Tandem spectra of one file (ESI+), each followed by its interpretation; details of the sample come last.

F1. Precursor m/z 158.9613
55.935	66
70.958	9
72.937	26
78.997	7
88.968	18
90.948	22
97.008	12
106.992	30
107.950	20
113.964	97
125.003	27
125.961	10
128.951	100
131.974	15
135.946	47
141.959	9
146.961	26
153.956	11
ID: Reads as inorganic or metal-containing ion. Elutes at 2 s.

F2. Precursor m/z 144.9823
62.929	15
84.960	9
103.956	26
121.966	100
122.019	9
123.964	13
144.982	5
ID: Reads as inorganic or metal-containing ion. Elutes at 3 s.

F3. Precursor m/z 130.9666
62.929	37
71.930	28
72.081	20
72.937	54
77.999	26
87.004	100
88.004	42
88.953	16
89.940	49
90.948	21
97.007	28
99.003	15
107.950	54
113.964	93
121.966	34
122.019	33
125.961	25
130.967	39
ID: Likely iron adduct ion: FeC2H5NO2+. Elutes at 3 s.

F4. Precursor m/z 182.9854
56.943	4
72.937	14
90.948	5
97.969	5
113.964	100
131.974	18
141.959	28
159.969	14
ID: Reads as inorganic or metal-containing ion. Elutes at 4 s.

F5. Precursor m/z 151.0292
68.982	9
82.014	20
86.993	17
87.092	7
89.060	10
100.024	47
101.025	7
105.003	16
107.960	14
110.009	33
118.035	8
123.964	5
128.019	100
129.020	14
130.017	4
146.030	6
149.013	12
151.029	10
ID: No confident formula. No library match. Elutes at 4 s.

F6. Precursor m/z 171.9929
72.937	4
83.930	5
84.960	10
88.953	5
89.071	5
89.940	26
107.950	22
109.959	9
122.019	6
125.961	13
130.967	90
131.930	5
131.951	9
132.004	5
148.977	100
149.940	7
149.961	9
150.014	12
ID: Reads as inorganic or metal-containing ion. Elutes at 4 s.

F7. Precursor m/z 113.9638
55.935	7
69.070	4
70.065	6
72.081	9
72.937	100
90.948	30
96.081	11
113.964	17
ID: Likely iron adduct ion: FeC2H4NO+. Elutes at 4 s.

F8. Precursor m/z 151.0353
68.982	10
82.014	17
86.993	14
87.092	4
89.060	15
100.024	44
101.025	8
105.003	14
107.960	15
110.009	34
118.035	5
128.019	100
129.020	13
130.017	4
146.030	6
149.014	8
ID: Likely magnesium adduct ion: MgC5H7N2O2+. Elutes at 5 s.

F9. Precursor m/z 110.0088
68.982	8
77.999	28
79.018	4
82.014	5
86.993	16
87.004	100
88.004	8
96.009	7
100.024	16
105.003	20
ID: Likely magnesium adduct ion: MgC3H4NO2+. Elutes at 5 s.

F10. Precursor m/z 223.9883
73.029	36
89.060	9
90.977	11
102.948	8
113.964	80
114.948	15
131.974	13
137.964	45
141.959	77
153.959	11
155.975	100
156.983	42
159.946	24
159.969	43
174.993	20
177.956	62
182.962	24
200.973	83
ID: Reads as inorganic or metal-containing ion. Elutes at 6 s.

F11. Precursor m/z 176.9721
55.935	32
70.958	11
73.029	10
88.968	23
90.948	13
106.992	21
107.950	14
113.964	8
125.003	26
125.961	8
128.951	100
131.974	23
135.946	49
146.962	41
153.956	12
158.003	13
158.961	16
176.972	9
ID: Reads as inorganic or metal-containing ion. Elutes at 7 s.

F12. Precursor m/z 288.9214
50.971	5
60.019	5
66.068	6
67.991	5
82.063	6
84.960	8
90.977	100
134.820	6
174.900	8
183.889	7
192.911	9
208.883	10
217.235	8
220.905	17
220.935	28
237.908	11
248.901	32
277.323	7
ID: Reads as inorganic or metal-containing ion. Elutes at 7 s.

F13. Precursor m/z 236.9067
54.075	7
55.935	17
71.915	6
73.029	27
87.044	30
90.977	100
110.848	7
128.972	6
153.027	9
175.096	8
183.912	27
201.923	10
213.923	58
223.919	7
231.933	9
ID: Reads as inorganic or metal-containing ion. Elutes at 7 s.

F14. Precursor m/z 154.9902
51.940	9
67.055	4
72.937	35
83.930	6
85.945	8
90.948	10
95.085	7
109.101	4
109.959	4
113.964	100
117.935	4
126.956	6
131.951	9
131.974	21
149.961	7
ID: Reads as inorganic or metal-containing ion. Elutes at 9 s.

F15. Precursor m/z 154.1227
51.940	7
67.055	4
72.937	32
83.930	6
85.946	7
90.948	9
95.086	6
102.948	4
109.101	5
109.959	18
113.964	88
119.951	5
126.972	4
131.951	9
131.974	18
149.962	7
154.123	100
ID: Reads as inorganic or metal-containing ion. Elutes at 10 s.

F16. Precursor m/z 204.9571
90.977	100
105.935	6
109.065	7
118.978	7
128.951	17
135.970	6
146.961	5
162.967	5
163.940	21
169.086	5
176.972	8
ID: Reads as inorganic or metal-containing ion. Elutes at 13 s.

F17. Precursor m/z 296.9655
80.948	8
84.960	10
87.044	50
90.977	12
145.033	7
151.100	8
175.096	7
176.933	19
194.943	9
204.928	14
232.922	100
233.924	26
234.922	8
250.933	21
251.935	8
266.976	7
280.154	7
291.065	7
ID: Reads as inorganic or metal-containing ion. Elutes at 13 s.

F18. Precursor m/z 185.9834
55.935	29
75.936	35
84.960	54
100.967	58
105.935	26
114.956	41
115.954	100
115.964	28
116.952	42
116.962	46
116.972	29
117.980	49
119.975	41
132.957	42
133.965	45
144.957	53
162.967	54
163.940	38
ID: Reads as inorganic or metal-containing ion. Elutes at 13 s.

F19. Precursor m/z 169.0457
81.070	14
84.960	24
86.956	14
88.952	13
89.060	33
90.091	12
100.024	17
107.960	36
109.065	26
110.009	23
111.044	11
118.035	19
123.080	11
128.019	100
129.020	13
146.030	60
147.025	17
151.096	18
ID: Likely magnesium adduct ion: MgC5H9N2O3+. A better scan would help confirm this. Elutes at 14 s.

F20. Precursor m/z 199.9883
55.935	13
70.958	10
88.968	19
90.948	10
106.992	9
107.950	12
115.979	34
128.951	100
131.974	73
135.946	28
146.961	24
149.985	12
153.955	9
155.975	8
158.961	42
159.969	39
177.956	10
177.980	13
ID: Reads as inorganic or metal-containing ion. Elutes at 16 s.

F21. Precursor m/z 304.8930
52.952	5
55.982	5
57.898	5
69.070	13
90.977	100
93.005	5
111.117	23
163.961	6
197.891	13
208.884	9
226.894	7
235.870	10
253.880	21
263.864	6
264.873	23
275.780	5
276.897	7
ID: Reads as inorganic or metal-containing ion. Elutes at 18 s.

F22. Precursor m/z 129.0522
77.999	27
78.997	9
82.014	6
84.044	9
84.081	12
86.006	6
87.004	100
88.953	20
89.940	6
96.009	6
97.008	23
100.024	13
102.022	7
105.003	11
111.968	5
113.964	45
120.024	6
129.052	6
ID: No confident formula. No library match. Elutes at 18 s.

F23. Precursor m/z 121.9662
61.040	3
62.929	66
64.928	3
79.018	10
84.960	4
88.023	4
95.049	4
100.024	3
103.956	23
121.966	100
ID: Neutral losses: H2O to 103.956. No confident formula. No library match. Elutes at 19 s.

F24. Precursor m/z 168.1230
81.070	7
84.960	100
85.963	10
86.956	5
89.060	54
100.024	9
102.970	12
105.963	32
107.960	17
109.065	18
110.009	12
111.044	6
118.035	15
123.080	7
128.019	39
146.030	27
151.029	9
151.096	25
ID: Composition C6H18NO4+; not identified further. Much of the strong signal is not assigned to this ion. Elutes at 23 s.

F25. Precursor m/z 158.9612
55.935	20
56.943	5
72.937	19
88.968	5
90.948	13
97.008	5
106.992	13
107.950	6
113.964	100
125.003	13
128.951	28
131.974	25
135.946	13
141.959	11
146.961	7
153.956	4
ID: Reads as inorganic or metal-containing ion. Elutes at 23 s.

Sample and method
MS platform: Q Exactive
Run details: blank or medium control
Study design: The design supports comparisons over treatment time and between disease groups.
Dataset: Untargeted Metabolomics Samples UCSD
